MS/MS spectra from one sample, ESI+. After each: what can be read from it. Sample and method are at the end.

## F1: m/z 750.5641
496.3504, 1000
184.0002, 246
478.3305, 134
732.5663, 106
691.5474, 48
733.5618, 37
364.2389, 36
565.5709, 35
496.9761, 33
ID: Tentatively the lipid PC 32:0;O (C40H80NO9P, [M+H]+). A better scan would help confirm this. Retention time: 32.0 min.
Fragment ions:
184.0002 = C3H7NO6P+
478.3305 = C24H49NO6P+

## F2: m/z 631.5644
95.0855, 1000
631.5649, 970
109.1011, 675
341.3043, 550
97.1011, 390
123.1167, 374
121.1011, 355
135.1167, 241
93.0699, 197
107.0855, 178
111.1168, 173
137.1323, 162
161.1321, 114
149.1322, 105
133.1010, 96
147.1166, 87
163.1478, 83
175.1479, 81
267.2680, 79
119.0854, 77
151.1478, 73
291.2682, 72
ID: C41H75O4+; most likely C41H76O5 as [M+H-H2O]+. No structure assigned. Likely class: Glycerolipids. Retention time: 30.4 min.
Fragment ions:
93.0699 = C7H9+
95.0855 = C7H11+
97.1011 = C7H13+
107.0855 = C8H11+
109.1011 = C8H13+
111.1168 = C8H15+
119.0854 = C9H11+
121.1011 = C9H13+
123.1167 = C9H15+
133.1010 = C10H13+
135.1167 = C10H15+
137.1323 = C10H17+
147.1166 = C11H15+
149.1322 = C11H17+
151.1478 = C11H19+
161.1321 = C12H17+
163.1478 = C12H19+
175.1479 = C13H19+
267.2680 = C18H35O+
291.2682 = C20H35O+
341.3043 = C21H41O3+
631.5649 = C41H75O4+ (precursor)

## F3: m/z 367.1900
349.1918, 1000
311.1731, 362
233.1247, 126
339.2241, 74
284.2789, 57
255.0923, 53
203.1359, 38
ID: The ion is C23H27O4+. A better scan would help confirm this. Some main peaks are unassigned, so the spectrum may be mixed. Retention time: 31.3 min.

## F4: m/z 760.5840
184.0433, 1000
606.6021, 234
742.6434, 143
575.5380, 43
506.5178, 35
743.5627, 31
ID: Tentatively the lipid PC 34:1 (C42H83NO8P, [M]+). Retention time: 30.8 min.
Fragment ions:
575.5380 = C38H71O3+

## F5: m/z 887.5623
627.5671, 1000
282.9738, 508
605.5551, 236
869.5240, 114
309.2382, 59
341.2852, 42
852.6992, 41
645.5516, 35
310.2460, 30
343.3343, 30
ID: Ion formula probably C47H84O13P+. A better scan would help confirm this. Retention time: 30.8 min.

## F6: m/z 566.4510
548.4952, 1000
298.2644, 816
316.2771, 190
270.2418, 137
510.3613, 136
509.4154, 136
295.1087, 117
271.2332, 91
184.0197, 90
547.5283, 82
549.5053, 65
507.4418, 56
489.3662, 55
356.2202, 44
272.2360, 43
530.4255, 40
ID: The ion is C30H65NO6P+. A better scan would help confirm this. Retention time: 31.1 min.

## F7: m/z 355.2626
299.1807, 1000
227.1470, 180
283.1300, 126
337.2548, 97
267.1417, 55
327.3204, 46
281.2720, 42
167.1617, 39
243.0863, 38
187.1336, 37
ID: Ion formula probably C24H35O2+. A better scan would help confirm this. Some main peaks are unassigned, so the spectrum may be mixed. Retention time: 31.7 min.

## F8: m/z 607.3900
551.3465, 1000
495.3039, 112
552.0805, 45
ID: Ion formula probably C38H56O4P+. A better scan would help confirm this. Retention time: 30.6 min.

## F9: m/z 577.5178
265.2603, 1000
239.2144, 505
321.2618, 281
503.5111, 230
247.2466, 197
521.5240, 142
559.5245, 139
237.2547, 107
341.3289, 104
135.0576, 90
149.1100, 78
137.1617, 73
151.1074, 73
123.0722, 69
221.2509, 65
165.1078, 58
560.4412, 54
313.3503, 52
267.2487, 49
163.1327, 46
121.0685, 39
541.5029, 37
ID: The ion is C37H69O4+. A better scan would help confirm this. Some main peaks are unassigned, so the spectrum may be mixed. Retention time: 32.1 min.

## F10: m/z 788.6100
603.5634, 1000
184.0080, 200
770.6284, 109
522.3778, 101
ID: Ion formula probably C44H87NO8P+. A better scan would help confirm this. Retention time: 32.0 min.

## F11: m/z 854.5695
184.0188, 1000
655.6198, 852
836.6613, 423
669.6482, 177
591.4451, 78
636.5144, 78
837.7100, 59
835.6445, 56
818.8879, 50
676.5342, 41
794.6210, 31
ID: Ion formula probably C50H81NO8P+. A better scan would help confirm this. Some main peaks are unassigned, so the spectrum may be mixed. Retention time: 31.8 min.

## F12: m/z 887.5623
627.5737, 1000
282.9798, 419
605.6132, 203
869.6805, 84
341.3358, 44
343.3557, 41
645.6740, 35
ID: Ion formula probably C47H84O13P+. A better scan would help confirm this. Retention time: 32.0 min.

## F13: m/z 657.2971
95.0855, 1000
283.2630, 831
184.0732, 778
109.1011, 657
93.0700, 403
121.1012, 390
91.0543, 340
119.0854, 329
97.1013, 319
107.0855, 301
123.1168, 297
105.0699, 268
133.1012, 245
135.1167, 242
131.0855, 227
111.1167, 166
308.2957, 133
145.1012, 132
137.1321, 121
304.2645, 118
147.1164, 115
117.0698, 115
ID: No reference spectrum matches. Formula: undetermined. By mass alone: 147.1164 C11H15+, 145.1012 C11H13+, 137.1321 C10H17+, 135.1167 C10H15+, 133.1012 C10H13+, 131.0855 C10H11+, 123.1168 C9H15+, 121.1012 C9H13+, 119.0854 C9H11+, 117.0698 C9H9+, 111.1167 C8H15+, 109.1011 C8H13+, 107.0855 C8H11+, 105.0699 C8H9+, 97.1013 C7H13+, 95.0855 C7H11+, 93.0700 C7H9+, 91.0543 C7H7+. Possible markers: 91.0543 (benzyl or tropylium). Retention time: 31.8 min.

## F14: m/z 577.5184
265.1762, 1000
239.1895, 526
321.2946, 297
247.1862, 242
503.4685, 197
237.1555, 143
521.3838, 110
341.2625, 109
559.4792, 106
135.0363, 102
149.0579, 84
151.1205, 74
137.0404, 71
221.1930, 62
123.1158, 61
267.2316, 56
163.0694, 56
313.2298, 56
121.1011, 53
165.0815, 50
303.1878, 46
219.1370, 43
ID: Ion formula probably C37H69O4+. A better scan would help confirm this. Some main peaks are unassigned, so the spectrum may be mixed. Retention time: 31.0 min.

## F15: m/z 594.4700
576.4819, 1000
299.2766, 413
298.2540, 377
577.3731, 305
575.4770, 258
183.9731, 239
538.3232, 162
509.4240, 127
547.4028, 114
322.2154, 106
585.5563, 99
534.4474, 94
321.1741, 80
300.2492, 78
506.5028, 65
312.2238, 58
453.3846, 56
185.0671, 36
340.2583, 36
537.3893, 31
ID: Ion formula probably C35H64NO6+. A better scan would help confirm this. Retention time: 30.9 min.

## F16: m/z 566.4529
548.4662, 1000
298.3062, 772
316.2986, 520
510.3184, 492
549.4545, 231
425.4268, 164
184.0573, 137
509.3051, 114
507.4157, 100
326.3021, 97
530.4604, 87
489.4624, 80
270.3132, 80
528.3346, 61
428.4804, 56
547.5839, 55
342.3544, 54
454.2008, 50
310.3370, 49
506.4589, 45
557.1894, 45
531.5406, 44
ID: Ion formula probably C30H65NO6P+. A better scan would help confirm this. Retention time: 32.1 min.

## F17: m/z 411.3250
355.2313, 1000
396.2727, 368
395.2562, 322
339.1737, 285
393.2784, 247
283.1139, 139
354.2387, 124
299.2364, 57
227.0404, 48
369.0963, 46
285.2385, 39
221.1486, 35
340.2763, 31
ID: Ion formula probably C28H43O2+. A better scan would help confirm this. Some main peaks are unassigned, so the spectrum may be mixed. Retention time: 31.7 min.

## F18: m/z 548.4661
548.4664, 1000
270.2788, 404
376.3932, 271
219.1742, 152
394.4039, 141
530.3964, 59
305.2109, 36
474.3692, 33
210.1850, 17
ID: Ion formula probably C34H62NO4+. A better scan would help confirm this. Retention time: 31.1 min.
Fragment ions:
210.1850 = C13H24NO+
219.1742 = C15H23O+
270.2788 = C17H36NO+
305.2109 = C19H29O3+
376.3932 = C26H50N+
394.4039 = C26H52NO+
548.4664 = C34H62NO4+ (precursor)

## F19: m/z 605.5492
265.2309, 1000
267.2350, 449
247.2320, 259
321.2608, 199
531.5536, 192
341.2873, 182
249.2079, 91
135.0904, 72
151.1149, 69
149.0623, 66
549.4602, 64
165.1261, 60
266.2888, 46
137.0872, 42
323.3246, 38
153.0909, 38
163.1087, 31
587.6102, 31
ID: The ion is C39H73O4+. A better scan would help confirm this. Some main peaks are unassigned, so the spectrum may be mixed. Retention time: 31.3 min.

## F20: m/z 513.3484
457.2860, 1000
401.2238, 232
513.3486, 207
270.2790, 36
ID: Ion formula probably C32H50O3P+. Retention time: 31.5 min.
Fragment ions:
401.2238 = C24H34O3P+
457.2860 = C28H42O3P+
513.3486 = C32H50O3P+ (precursor)
Chance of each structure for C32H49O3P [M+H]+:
CC(C)COp1oc2c(C(C)(C)C)cc(C(C)(C)C)cc2c2cc(C(C)(C)C)cc(C(C)(C)C)c2o1: 12%
CCCCOp1oc2c(C(C)(C)C)cc(C(C)(C)C)cc2c2cc(C(C)(C)C)cc(C(C)(C)C)c2o1 (in silico): 8%
CC(C)COp1oc2c(CC(C)C)cc(CC(C)C)cc2c2cc(CC(C)C)cc(CC(C)C)c2o1: 4%
none of these: 76%

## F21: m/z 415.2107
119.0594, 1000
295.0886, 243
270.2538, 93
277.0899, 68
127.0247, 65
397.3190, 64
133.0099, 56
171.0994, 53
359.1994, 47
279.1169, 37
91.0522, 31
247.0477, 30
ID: Ion formula probably C24H31O6+. A better scan would help confirm this. Some main peaks are unassigned, so the spectrum may be mixed. Retention time: 31.4 min.

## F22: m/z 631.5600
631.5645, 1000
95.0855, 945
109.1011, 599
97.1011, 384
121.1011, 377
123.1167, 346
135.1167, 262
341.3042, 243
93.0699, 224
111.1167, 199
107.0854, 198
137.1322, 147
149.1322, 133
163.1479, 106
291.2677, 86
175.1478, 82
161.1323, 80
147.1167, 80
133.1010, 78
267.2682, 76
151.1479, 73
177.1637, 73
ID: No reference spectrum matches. Formula candidates: C36H75N2O6+ (score 0.48, explains 100%). By mass alone: 163.1479 C12H19+, 161.1323 C12H17+, 151.1479 C11H19+, 149.1322 C11H17+, 147.1167 C11H15+, 137.1322 C10H17+, 135.1167 C10H15+, 133.1010 C10H13+, 123.1167 C9H15+, 121.1011 C9H13+, 111.1167 C8H15+, 109.1011 C8H13+, 107.0854 C8H11+, 97.1011 C7H13+, 95.0855 C7H11+, 93.0699 C7H9+. Retention time: 31.5 min.

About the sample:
Source: Homo sapiens
Mass spectrometer: LTQ Orbitrap Velos
Preparation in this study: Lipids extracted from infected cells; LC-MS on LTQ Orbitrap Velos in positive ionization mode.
Material: cells
Dose: MOI 5
Treatment: icSARS-CoV infection
Method: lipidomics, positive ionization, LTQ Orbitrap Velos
Strain: 2B4
Time: 48 h post-infection
Data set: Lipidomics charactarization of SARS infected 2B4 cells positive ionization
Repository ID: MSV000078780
